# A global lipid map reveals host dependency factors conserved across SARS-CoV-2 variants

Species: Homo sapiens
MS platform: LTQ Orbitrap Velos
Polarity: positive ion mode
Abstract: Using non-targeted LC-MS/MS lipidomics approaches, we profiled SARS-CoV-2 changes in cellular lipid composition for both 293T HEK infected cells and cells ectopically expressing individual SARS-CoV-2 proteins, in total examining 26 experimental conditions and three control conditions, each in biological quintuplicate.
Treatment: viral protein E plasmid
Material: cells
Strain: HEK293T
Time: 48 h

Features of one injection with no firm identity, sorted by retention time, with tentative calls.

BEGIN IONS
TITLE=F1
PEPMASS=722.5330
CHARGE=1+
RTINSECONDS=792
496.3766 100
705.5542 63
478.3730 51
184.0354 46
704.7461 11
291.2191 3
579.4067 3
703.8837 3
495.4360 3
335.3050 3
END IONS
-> Best ion formula, uncertain: C38H77NO9P+. A better scan would help confirm this.

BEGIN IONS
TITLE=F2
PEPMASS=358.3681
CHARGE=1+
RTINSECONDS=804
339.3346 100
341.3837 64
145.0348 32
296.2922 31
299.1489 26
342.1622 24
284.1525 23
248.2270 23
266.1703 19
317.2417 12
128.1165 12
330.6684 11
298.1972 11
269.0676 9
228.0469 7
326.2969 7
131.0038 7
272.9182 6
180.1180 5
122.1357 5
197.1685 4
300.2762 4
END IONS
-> Best ion formula, uncertain: C22H48NO2+.

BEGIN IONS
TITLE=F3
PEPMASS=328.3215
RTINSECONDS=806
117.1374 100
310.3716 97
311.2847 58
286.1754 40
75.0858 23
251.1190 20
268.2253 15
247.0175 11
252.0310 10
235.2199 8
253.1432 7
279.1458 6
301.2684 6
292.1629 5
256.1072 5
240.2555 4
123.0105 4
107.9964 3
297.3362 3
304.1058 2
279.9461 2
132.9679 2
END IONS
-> Best ion formula, uncertain: C20H42NO2+. Much of the strong signal is not assigned to this ion.

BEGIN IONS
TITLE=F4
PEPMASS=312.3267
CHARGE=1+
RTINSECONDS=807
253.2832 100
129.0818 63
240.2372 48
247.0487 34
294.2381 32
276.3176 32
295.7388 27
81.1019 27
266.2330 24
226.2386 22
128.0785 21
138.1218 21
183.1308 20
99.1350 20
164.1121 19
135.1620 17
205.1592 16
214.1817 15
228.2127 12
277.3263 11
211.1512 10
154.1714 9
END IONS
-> Best ion formula, uncertain: C20H42NO+. A better scan would help confirm this. Much of the strong signal is not assigned to this ion.

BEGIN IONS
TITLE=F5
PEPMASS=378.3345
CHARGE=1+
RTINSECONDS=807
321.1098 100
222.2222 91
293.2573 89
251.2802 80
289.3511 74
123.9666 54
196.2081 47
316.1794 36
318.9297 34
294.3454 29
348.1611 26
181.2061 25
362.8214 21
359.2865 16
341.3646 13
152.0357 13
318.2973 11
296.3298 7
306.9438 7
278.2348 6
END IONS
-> Best ion formula, uncertain: C22H45NNaO2+. Another ion of the same compound would help confirm this. Much of the strong signal is not assigned to this ion.

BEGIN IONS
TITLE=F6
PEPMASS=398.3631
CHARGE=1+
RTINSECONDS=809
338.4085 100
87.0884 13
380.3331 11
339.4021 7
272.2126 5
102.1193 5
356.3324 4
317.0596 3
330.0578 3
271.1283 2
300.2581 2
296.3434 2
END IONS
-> Best ion formula, uncertain: C24H48NO3+. A better scan would help confirm this. Much of the strong signal is not assigned to this ion.

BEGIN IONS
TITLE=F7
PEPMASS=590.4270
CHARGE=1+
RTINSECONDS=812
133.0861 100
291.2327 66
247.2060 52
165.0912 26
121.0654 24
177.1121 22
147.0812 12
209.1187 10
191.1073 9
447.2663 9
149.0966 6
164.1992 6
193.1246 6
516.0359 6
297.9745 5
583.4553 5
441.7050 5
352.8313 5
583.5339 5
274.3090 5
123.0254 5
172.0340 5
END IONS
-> Tentatively CCCCCCCCCc1ccc(OCCOCCOCCOCCOCCOCCOCCOCCO)cc1 or a related isomer (C31H56O9, [M+NH4]+). Confidence 0.52.
Peak formulas, by exact mass: 121.0654 = C8H9O+; 147.0812 = C10H11O+; 149.0966 = C10H13O+; 165.0912 = C10H13O2+; 191.1073 = C12H15O2+; 247.2060 = C17H27O+; 291.2327 = C19H31O2+
Possible structures for C31H56O9 [M+NH4]+ (probability): CCCCCCCCCc1ccc(OCCOCCOCCOCCOCCOCCOCCOCCO)cc1 (0.33); CCC(C)CCC(CC)c1ccc(OCCOCCOCCOCCOCCOCCOCCOCCO)cc1 (0.04); CCCCCCC(C)(C)c1ccc(OCCOCCOCCOCCOCCOCCOCCOCCO)cc1 (0.04); CCCCC(CCCC)c1ccc(OCCOCCOCCOCCOCCOCCOCCOCCO)cc1 (0.03); other (0.56)

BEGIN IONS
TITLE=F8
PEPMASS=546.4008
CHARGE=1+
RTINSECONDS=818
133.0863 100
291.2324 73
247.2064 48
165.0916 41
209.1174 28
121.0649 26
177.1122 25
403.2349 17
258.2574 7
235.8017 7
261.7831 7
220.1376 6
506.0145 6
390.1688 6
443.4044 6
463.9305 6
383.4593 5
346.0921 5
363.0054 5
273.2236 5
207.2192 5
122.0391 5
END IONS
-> Tentatively CCCCCCCCCc1ccc(OCCOCCOCCOCCOCCOCCOCCO)cc1 or a related isomer (C29H52O8, [M+NH4]+). Confidence 0.51.
Peak formulas, by exact mass: 121.0649 = C8H9O+; 165.0916 = C10H13O2+; 209.1174 = C12H17O3+; 247.2064 = C17H27O+; 291.2324 = C19H31O2+
Possible structures for C29H52O8 [M+NH4]+ (probability): CCCCCCCCCc1ccc(OCCOCCOCCOCCOCCOCCOCCO)cc1 (0.21); CCCCCCC(C)(C)c1ccc(OCCOCCOCCOCCOCCOCCOCCO)cc1 (0.17); other (0.62)
